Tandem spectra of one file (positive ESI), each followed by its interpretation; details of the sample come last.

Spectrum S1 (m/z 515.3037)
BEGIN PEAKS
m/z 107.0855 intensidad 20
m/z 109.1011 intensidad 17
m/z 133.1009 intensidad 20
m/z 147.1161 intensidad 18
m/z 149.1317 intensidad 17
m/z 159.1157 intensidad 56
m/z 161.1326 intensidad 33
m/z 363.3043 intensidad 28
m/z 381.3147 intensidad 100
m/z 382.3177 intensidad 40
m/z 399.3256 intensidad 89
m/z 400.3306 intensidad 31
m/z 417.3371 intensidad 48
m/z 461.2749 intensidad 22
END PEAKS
Likely formula C27H46O7S ([M+H]+, ion C27H47O7S+). RT = 277 s

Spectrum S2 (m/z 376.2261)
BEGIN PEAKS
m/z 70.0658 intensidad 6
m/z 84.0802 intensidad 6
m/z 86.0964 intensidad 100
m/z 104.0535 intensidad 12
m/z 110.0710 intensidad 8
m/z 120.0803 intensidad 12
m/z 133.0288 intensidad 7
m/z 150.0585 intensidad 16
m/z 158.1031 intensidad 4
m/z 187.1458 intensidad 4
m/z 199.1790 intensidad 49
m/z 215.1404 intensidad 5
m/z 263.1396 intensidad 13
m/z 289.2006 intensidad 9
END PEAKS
Tentatively Leu-Ile-Met, CCC(C)C(NC(=O)C(N)CC(C)C)C(=O)NC(CCSC)C(=O)O or a related isomer (C17H33N3O4S, [M+H]+). This scan alone may not settle the call. RT = 191 s.
Peak assignments: 150.0585: C5H12NO2S+; 133.0288: C8H5O2+; 120.0803: C8H10N+; 110.0710: C5H8N3+; 104.0535: C4H10NS+; 86.0964: C5H12N+; 84.0802: C5H10N+; 70.0658: C4H8N+

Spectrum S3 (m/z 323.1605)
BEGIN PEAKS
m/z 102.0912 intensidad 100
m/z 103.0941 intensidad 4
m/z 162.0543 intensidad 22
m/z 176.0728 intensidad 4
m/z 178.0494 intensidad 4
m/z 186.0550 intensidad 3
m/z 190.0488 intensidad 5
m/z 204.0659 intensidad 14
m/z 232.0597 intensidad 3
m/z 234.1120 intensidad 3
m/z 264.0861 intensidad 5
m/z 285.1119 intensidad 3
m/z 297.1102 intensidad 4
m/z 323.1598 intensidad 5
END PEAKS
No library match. Formula candidates: C16H23N2O5+ 0.21. By mass alone: 102.0912 C5H12NO+. RT = 49 s

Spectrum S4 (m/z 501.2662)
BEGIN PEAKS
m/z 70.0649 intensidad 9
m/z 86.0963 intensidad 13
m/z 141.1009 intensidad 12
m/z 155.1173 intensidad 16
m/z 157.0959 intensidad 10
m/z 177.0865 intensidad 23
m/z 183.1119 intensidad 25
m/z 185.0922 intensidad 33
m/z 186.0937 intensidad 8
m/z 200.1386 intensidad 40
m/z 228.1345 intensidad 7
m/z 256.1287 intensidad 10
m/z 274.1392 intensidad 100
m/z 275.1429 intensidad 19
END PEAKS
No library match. No confident formula. By mass alone: 155.1173 C8H15N2O+, 86.0963 C5H12N+, 70.0649 C4H8N+. RT = 131 s

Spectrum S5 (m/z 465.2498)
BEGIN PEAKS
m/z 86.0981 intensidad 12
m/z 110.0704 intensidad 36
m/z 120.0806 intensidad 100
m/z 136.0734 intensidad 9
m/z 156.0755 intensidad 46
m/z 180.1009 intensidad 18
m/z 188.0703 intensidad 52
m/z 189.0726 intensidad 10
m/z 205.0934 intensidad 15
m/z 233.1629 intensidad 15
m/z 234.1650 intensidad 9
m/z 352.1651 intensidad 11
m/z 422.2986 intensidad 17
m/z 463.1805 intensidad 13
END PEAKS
Tentatively CC(C)CC(NC(=O)C(N)Cc1ccccc1)C(=O)NC(Cc1c[nH]c2ccccc12)C(=O)O or a related isomer (C26H32N4O4, [M+H]+). RT = 237 s.
Peak assignments: 352.1651: C20H22N3O3+; 205.0934: C6H13N4O4+; 188.0703: C11H10NO2+; 180.1009: C10H14NO2+; 156.0755: C6H10N3O2+; 120.0806: C8H10N+; 110.0704: C5H8N3+
Candidates for C26H32N4O4 [M+H]+, with the chance of each: CC(C)CC(NC(=O)C(N)Cc1ccccc1)C(=O)NC(Cc1c[nH]c2ccccc12)C(=O)O (23%); CCC(C)C(N)C(=O)NC(Cc1ccccc1)C(=O)NC(Cc1c[nH]c2ccccc12)C(=O)O (9%); CC(C)CC(N)C(=O)NC(Cc1ccccc1)C(=O)NC(Cc1c[nH]c2ccccc12)C(=O)O (9%); CCC(C)C(NC(=O)C(N)Cc1ccccc1)C(=O)NC(Cc1c[nH]c2ccccc12)C(=O)O (5%); something else (54%)

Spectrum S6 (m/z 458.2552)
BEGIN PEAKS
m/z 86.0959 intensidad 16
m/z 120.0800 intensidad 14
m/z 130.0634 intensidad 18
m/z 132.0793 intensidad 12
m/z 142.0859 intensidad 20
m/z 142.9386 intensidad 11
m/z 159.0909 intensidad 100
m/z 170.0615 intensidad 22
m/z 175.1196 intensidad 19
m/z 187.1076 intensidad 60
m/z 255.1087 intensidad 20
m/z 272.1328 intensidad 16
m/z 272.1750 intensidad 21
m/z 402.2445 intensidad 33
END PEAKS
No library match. No confident formula. By mass alone: 159.0909 C10H11N2+, 142.0859 C7H12NO2+, 120.0800 C8H10N+, 86.0959 C5H12N+. Commonly read as 159.0909 (tryptophan immonium), 86.0959 (leucine or isoleucine immonium), though other structures fit. RT = 214 s

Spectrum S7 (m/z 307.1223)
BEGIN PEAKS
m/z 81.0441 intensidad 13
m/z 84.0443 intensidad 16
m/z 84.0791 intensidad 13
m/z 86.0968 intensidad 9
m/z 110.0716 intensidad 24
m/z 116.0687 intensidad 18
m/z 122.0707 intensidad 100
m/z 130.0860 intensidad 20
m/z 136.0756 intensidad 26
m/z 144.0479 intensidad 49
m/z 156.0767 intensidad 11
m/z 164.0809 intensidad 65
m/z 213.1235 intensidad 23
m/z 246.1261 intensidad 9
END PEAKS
Tentative composition C14H19N4O2S+. RT = 26 s.
Peak assignments: 164.0809: C8H10N3O+; 156.0767: C6H10N3O2+; 144.0479: C6H10NOS+; 136.0756: C8H10NO+; 130.0860: C6H12NO2+; 122.0707: C6H8N3+; 110.0716: C5H8N3+; 86.0968: C5H12N+; 84.0443: C4H6NO+; 81.0441: C4H5N2+
Candidates for C14H19N4O2S [M]+, with the chance of each: CC(=O)OCCc1sc[n+](Cc2cnc(C)nc2N)c1C (30%); something else (70%)

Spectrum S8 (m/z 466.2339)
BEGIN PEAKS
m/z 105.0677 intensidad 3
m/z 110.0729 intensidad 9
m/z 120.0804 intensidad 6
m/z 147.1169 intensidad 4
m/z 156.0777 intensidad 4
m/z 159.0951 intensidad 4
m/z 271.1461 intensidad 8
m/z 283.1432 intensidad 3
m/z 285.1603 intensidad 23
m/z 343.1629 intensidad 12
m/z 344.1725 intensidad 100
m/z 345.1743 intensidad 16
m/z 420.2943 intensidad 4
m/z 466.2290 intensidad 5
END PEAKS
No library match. Formula candidates: C21H37N3NaO5S+ 0.09. By mass alone: 120.0804 C8H10N+. RT = 229 s

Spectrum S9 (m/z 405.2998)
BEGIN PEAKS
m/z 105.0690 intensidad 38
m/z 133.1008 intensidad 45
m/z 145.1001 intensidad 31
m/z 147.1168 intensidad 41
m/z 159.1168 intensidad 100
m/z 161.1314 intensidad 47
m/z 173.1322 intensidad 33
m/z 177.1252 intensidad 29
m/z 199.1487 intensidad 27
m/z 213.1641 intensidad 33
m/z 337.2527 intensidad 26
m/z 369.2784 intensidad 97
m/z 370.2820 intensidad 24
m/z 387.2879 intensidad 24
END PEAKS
Likely COC(=O)CCC(C)C1CCC2C3CC(=O)C4CC(O)CCC4(C)C3CCC12C or a close isomer (C25H40O4, [M+H]+). RT = 346 s.
Peak assignments: 387.2879: C25H39O3+; 369.2784: C25H37O2+; 337.2527: C24H33O+; 213.1641: C16H21+; 199.1487: C15H19+; 173.1322: C13H17+; 161.1314: C12H17+; 159.1168: C12H15+; 147.1168: C11H15+; 145.1001: C11H13+; 133.1008: C10H13+; 105.0690: C8H9+
Candidates for C25H40O4 [M+H]+, with the chance of each: COC(=O)CCC(C)C1CCC2C3C(=O)CC4CC(O)CCC4(C)C3CCC12C (24%); COC(=O)CCC(C)C1CCC2C3CC(=O)C4CC(O)CCC4(C)C3CCC12C (8%); something else (68%)

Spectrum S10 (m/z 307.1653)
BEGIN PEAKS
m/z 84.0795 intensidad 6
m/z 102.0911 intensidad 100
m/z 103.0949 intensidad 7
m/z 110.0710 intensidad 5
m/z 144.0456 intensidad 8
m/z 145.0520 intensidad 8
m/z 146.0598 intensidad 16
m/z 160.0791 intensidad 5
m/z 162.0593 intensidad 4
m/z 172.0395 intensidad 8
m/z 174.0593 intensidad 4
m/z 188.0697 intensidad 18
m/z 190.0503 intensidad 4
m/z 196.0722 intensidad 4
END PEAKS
Likely formula C16H22N2O4 ([M+H]+, ion C16H23N2O4+). RT = 89 s.
Peak assignments: 188.0697: C11H10NO2+; 146.0598: C9H8NO+; 102.0911: C5H12NO+

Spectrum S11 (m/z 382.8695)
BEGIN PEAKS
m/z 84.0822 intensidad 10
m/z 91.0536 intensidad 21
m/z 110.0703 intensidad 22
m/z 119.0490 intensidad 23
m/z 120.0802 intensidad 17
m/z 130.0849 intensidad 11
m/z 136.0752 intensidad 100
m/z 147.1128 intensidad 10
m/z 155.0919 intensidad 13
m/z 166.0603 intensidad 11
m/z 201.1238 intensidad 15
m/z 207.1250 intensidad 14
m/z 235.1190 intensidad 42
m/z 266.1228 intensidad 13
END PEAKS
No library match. No confident formula. By mass alone: 155.0919 C6H11N4O+, 147.1128 C6H15N2O2+, 136.0752 C8H10NO+, 120.0802 C8H10N+, 91.0536 C7H7+. Commonly read as 136.0752 (tyrosine immonium), 120.0802 (phenylalanine immonium), 91.0536 (benzyl or tropylium), though other structures fit. RT = 181 s

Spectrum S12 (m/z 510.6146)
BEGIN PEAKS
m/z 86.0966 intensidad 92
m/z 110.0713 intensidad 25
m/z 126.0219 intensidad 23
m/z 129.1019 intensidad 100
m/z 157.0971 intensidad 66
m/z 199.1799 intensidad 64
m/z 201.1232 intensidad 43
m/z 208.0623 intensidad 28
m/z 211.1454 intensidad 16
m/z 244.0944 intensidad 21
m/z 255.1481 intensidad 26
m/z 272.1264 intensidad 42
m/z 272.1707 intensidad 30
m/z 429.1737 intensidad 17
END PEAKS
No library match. No confident formula. By mass alone: 157.0971 C7H13N2O2+, 129.1019 C6H13N2O+, 110.0713 C5H8N3+, 86.0966 C5H12N+. Commonly read as 110.0713 (histidine immonium), 86.0966 (leucine or isoleucine immonium), though other structures fit. RT = 204 s

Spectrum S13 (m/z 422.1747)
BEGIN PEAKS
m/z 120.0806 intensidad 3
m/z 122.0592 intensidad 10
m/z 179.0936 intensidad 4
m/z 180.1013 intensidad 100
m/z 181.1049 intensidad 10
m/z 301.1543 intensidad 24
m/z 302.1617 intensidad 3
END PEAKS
Tentative composition C20H28N3O5S+. RT = 209 s.
Peak assignments: 301.1543: C17H21N2O3+; 180.1013: C10H14NO2+; 122.0592: C7H8NO+

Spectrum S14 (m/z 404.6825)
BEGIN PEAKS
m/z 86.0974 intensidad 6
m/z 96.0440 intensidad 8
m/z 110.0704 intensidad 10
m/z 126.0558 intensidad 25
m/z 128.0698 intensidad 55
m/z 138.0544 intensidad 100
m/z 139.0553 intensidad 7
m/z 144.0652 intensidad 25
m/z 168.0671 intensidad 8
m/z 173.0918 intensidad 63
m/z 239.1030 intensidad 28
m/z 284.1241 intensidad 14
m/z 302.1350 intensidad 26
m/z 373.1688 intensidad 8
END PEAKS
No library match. No confident formula. By mass alone: 173.0918 C7H13N2O3+, 144.0652 C6H10NO3+, 138.0544 C7H8NO2+, 96.0440 C5H6NO+. RT = 29 s

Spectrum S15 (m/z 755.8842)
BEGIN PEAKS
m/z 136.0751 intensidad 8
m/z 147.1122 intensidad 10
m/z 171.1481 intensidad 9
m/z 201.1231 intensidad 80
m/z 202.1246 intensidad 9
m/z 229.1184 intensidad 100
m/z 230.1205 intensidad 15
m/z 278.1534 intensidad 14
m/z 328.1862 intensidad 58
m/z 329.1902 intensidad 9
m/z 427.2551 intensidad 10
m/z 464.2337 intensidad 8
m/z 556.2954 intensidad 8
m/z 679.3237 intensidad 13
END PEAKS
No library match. No confident formula. By mass alone: 147.1122 C6H15N2O2+, 136.0751 C8H10NO+. RT = 260 s

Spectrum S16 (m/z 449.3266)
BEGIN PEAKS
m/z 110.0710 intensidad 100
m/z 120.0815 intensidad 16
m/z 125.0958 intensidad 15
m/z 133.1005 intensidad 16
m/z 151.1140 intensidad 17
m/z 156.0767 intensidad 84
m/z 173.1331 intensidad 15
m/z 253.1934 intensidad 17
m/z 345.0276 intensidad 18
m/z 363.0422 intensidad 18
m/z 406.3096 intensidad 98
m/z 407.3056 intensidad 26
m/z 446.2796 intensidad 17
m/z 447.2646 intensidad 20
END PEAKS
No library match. No confident formula. By mass alone: 156.0767 C6H10N3O2+, 133.1005 C10H13+, 125.0958 C8H13O+, 110.0710 C5H8N3+. Commonly read as 110.0710 (histidine immonium), though other structures fit. RT = 260 s

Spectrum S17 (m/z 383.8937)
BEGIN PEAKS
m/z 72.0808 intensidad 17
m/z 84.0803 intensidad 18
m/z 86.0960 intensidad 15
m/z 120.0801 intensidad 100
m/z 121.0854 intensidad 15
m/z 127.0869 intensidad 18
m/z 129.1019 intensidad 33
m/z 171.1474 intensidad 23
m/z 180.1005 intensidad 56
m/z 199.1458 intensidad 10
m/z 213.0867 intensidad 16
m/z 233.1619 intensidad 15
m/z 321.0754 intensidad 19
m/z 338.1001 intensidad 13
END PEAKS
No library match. No confident formula. By mass alone: 129.1019 C6H13N2O+, 127.0869 C6H11N2O+, 120.0801 C8H10N+, 86.0960 C5H12N+, 84.0803 C5H10N+, 72.0808 C4H10N+. Commonly read as 120.0801 (phenylalanine immonium), 86.0960 (leucine or isoleucine immonium), 84.0803 (lysine or pipecolate immonium), though other structures fit. RT = 211 s

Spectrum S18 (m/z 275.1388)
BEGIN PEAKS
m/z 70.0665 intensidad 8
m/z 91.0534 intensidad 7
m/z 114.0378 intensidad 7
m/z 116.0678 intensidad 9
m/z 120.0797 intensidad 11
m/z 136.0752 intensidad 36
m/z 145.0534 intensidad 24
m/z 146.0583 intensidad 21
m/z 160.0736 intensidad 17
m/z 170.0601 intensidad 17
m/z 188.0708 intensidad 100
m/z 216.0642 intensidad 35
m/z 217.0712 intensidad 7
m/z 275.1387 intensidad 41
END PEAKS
Likely formula C15H18N2O3 ([M+H]+, ion C15H19N2O3+). RT = 44 s.
Peak assignments: 275.1387: C15H19N2O3+ (precursor); 216.0642: C12H10NO3+; 188.0708: C11H10NO2+; 170.0601: C11H8NO+; 136.0752: C8H10NO+; 120.0797: C8H10N+; 91.0534: C7H7+

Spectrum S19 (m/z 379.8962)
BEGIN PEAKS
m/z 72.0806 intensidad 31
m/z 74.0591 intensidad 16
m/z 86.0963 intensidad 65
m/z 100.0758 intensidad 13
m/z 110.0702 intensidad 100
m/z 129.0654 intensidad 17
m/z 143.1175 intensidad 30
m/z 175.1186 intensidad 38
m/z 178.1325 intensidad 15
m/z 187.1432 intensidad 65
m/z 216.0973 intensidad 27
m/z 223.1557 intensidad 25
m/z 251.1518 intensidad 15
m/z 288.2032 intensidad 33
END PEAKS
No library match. No confident formula. By mass alone: 143.1175 C7H15N2O+, 129.0654 C5H9N2O2+, 100.0758 C5H10NO+, 86.0963 C5H12N+, 72.0806 C4H10N+. Commonly read as 86.0963 (leucine or isoleucine immonium), though other structures fit. RT = 190 s

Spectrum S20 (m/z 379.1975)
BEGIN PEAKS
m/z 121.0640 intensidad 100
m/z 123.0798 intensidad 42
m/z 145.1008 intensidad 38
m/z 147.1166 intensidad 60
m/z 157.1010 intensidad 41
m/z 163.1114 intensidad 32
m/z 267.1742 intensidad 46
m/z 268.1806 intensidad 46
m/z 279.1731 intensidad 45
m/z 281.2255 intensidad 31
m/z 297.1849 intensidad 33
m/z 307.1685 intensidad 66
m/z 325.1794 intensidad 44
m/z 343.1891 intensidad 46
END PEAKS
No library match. No confident formula. By mass alone: 163.1114 C11H15O+, 157.1010 C12H13+, 147.1166 C11H15+, 145.1008 C11H13+. RT = 216 s

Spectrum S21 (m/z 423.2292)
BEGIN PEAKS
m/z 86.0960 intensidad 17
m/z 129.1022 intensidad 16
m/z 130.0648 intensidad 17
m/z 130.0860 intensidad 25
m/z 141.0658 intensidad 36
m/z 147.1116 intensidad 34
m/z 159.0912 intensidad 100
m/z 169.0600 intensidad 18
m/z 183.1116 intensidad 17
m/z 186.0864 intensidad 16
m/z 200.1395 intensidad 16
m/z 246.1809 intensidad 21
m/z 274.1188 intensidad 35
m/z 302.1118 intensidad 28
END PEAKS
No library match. No confident formula. By mass alone: 169.0600 C7H9N2O3+, 159.0912 C10H11N2+, 141.0658 C6H9N2O2+, 130.0860 C6H12NO2+, 130.0648 C9H8N+, 129.1022 C6H13N2O+, 86.0960 C5H12N+. Commonly read as 159.0912 (tryptophan immonium), 130.0648 (indole methylene), 86.0960 (leucine or isoleucine immonium), though other structures fit. RT = 187 s

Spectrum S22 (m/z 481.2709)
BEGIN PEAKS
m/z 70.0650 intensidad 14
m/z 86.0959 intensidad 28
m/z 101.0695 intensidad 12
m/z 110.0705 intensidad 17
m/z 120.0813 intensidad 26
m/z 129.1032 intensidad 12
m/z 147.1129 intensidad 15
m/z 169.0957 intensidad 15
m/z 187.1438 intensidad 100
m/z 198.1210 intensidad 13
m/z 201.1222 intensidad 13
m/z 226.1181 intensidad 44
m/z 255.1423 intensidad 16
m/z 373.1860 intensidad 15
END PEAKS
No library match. No confident formula. By mass alone: 147.1129 C6H15N2O2+, 110.0705 C5H8N3+, 86.0959 C5H12N+, 70.0650 C4H8N+. Commonly read as 110.0705 (histidine immonium), 86.0959 (leucine or isoleucine immonium), though other structures fit. RT = 190 s

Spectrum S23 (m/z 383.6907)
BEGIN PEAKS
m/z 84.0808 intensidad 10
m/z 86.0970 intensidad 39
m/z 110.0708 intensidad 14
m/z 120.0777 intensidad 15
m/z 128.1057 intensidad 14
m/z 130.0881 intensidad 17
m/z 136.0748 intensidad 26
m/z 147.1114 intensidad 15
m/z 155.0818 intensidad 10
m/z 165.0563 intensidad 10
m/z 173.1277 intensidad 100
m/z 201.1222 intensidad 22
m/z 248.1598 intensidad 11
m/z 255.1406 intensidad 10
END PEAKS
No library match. No confident formula. By mass alone: 110.0708 C5H8N3+, 84.0808 C5H10N+. RT = 151 s

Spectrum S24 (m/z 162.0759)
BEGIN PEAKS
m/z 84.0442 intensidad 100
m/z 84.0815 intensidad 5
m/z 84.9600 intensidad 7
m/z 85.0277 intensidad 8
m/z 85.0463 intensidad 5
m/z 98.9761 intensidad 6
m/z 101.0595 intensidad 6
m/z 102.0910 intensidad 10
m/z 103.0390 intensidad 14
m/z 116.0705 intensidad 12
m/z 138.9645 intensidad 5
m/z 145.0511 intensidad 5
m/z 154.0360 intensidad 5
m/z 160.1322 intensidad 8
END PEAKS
Likely formula C6H11NO4 ([M+H]+, ion C6H12NO4+). Likely class: Carboxylic acids and derivatives. This scan alone may not settle the call. RT = 16 s.
Peak assignments: 116.0705: C5H10NO2+; 103.0390: C4H7O3+; 101.0595: C5H9O2+; 85.0277: C4H5O2+; 84.0815: C5H10N+; 84.0442: C4H6NO+
Candidates for C6H11NO4 [M+H]+, with the chance of each: Glutamic acid gamma methyl ester, COC(=O)CCC(N)C(=O)O (21%); methyl glutamate, COC(=O)C(N)CCC(=O)O (9%); something else (70%)

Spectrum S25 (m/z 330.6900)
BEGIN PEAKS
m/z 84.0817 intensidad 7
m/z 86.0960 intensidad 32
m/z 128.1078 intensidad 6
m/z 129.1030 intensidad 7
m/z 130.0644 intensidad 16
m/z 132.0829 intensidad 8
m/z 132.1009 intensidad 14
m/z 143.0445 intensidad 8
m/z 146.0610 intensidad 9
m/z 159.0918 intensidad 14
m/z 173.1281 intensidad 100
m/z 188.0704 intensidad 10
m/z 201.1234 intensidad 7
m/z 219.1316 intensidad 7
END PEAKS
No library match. No confident formula. By mass alone: 130.0644 C9H8N+, 86.0960 C5H12N+. Commonly read as 130.0644 (indole methylene), 86.0960 (leucine or isoleucine immonium), though other structures fit. RT = 182 s

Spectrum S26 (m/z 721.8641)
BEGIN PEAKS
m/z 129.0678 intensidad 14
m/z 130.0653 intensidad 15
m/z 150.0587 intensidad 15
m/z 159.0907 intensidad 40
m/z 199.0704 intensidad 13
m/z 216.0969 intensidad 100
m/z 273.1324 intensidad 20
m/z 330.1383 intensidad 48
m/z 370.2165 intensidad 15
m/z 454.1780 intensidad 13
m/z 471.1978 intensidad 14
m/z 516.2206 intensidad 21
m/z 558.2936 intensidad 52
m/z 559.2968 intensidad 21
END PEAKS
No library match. No confident formula. By mass alone: 130.0653 C9H8N+. Commonly read as 130.0653 (indole methylene), though other structures fit. RT = 211 s

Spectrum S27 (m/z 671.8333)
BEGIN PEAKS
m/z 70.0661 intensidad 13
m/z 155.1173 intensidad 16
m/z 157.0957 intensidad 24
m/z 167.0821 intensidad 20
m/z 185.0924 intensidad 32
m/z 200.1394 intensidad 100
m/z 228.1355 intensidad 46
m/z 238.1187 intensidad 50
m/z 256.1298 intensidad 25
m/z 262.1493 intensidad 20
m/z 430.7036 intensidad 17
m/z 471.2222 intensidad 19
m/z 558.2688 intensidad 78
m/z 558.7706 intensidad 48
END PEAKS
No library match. No confident formula. By mass alone: 155.1173 C8H15N2O+. RT = 159 s

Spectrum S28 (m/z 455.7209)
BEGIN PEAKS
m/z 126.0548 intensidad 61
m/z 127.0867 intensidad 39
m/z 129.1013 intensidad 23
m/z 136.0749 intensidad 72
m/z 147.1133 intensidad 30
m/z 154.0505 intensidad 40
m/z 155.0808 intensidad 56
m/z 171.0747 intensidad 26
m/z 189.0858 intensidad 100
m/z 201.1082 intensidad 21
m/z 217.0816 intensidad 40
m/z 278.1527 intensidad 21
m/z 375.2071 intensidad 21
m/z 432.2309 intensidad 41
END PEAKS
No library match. No confident formula. By mass alone: 155.0808 C7H11N2O2+, 127.0867 C6H11N2O+, 126.0548 C6H8NO2+. RT = 160 s

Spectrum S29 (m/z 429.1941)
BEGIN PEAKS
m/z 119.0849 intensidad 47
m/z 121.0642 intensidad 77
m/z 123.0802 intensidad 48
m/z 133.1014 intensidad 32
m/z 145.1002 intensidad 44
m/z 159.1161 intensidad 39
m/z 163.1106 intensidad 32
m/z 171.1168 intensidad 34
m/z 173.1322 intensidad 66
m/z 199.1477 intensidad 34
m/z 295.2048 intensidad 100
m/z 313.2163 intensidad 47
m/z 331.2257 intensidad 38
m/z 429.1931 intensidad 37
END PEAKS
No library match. No confident formula. By mass alone: 173.1322 C13H17+, 171.1168 C13H15+, 159.1161 C12H15+, 133.1014 C10H13+, 123.0802 C8H11O+, 121.0642 C8H9O+, 119.0849 C9H11+. RT = 240 s

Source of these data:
Sample origin: Mus musculus
MS platform: maXis
This injection: extract: 50% methanol; method: C18 reverse phase, positive ESI, Bruker maXis Impact; treatment: Salmonella infection; material: feces; time: day 15; health: unhealthy (Salmonella infected); sex: female
Study: SEED - Mouse Fecal Samples
